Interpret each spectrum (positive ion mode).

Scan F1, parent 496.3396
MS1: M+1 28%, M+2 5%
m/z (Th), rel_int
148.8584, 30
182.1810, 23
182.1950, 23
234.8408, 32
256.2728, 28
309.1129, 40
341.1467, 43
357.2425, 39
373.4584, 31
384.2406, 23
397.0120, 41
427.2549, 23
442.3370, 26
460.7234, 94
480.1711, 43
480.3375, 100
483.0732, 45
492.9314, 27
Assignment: Tentative composition C24H51NO7P+. Some main peaks are unassigned, so the spectrum may be mixed. Eluted at 5349 s. CE 35.

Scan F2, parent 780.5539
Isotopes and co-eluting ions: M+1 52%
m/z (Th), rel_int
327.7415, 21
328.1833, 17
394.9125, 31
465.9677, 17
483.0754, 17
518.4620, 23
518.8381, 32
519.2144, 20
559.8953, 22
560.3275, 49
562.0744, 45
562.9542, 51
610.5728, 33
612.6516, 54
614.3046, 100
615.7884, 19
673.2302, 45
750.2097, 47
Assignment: Tentative composition C44H79NO8P+. Some main peaks are unassigned, so the spectrum may be mixed. Eluted at 5785 s. CE 35.

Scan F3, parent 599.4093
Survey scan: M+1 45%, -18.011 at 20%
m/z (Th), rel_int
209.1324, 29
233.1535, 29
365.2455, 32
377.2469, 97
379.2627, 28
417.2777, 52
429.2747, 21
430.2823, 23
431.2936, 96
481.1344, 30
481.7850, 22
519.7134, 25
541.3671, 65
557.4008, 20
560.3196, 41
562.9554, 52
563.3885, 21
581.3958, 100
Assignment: Precursor loses 2 H2O to 563.3885, C2H2O to 557.4008. No confident formula. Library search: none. Eluted at 5967 s. CE 35.

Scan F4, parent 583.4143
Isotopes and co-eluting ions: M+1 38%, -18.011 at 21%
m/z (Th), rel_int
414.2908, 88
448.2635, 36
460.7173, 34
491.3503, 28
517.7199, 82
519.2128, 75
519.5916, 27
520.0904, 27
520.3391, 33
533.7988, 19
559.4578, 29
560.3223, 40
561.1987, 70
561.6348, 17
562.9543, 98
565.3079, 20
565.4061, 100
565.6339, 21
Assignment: Tentative composition C40H55O3+. Another ion of the same compound would help confirm this. Some main peaks are unassigned, so the spectrum may be mixed. Eluted at 5506 s. CE 35.

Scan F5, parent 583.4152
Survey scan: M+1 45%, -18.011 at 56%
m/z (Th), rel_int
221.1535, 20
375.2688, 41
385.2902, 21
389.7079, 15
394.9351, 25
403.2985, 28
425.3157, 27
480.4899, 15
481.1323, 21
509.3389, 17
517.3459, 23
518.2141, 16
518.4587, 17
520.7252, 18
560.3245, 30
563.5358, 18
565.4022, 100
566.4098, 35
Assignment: Candidate ion formulas, none certain: C40H55O3+ (42% of fragment height). If right, neutral C40H54O3, [M+H]+. Assuming C40H55O3+: assigned ions: 565.4022 C40H53O2+, 517.3459 C38H45O+, 403.2985 C29H39O+, 385.2902 C29H37+, 375.2688 C27H35O+, 221.1535 C14H21O2+. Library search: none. Eluted at 6216 s. CE 35.

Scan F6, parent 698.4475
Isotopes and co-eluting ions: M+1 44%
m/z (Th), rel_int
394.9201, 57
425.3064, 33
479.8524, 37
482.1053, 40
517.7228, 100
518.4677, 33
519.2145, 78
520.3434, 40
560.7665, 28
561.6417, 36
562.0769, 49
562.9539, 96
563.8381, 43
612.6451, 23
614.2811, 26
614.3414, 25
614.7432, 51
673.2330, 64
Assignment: Tentative composition C37H64NO11+. Some main peaks are unassigned, so the spectrum may be mixed. Eluted at 5789 s. CE 35.

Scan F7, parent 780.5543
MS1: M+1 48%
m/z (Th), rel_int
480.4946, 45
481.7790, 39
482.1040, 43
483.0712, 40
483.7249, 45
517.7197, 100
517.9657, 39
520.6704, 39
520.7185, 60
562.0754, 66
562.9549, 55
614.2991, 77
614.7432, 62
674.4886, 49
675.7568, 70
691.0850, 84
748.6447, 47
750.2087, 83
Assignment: Tentative composition C44H79NO8P+. Some main peaks are unassigned, so the spectrum may be mixed. Eluted at 6065 s. CE 35.

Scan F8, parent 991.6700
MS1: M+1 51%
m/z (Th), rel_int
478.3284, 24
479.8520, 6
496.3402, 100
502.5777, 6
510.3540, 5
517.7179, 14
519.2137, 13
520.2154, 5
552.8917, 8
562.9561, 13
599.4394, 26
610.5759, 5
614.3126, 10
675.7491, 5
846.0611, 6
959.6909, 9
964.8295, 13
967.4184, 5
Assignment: A weak lead: LPC 16:0, C24H50NO7P, [2M+H]+. Another ion of the same compound would help confirm this. (p = 0.56). Eluted at 5356 s. CE 35.
Assigned peaks: 675.7491 = C46H95N2+; 610.5759 = C38H76NO4+; 478.3284 = C24H49NO6P+

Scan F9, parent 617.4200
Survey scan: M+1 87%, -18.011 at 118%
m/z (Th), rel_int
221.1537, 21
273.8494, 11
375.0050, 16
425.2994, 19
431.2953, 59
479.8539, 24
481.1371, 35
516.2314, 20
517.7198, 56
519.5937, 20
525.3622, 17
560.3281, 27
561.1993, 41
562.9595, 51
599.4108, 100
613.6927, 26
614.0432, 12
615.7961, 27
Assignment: Tentative composition C40H57O5+. Some main peaks are unassigned, so the spectrum may be mixed. Eluted at 5618 s. CE 35.

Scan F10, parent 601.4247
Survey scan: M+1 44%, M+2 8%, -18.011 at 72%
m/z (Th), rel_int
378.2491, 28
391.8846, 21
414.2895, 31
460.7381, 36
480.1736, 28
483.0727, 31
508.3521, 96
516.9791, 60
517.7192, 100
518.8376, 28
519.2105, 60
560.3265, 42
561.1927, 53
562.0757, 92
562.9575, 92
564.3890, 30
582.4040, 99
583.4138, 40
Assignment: Tentative composition C40H57O4+. Some main peaks are unassigned, so the spectrum may be mixed. Eluted at 5502 s. CE 35.

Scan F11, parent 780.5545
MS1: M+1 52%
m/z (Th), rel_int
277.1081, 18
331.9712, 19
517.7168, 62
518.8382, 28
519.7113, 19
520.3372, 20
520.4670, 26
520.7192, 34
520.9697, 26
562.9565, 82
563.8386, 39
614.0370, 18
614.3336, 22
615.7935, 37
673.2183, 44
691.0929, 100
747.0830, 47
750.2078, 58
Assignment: Tentative composition C44H79NO8P+. Some main peaks are unassigned, so the spectrum may be mixed. Eluted at 6019 s. CE 35.

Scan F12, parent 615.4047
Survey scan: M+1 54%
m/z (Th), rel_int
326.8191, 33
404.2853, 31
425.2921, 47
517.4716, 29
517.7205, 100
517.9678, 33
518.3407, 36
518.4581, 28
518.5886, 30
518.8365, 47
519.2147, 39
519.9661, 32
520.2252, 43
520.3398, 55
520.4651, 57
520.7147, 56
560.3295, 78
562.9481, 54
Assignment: Tentative composition C40H55O5+. Another ion of the same compound would help confirm this. Some main peaks are unassigned, so the spectrum may be mixed. Eluted at 5984 s. CE 35.

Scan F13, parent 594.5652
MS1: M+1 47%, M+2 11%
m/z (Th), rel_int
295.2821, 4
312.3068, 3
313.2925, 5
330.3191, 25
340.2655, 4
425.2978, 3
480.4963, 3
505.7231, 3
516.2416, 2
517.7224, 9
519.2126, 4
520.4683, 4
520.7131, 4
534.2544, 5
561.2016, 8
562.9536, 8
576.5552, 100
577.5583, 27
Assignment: Precursor loses H2O to 576.5552. Candidate ion formulas, none certain: C38H76NOS+ (39% of fragment height). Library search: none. Eluted at 6301 s. CE 35.

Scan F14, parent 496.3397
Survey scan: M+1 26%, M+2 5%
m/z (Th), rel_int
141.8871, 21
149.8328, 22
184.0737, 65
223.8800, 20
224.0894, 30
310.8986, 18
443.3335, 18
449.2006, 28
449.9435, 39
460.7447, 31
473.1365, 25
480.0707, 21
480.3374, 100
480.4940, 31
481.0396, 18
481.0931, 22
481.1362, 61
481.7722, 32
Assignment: Tentative composition C24H51NO7P+. Some main peaks are unassigned, so the spectrum may be mixed. Eluted at 5406 s. CE 35.

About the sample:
Listed for the study as a whole: Petroselinum crispum, blank sample
MS platform: LTQ-FT (Thermo Fisher Scientific)
Sample metadata: organism: Petroselinum crispum; cultivar: Paramount; treatment: cultivation shelf grown; tissue: shoot
Dataset: LC-MS analysis of parsley
Repository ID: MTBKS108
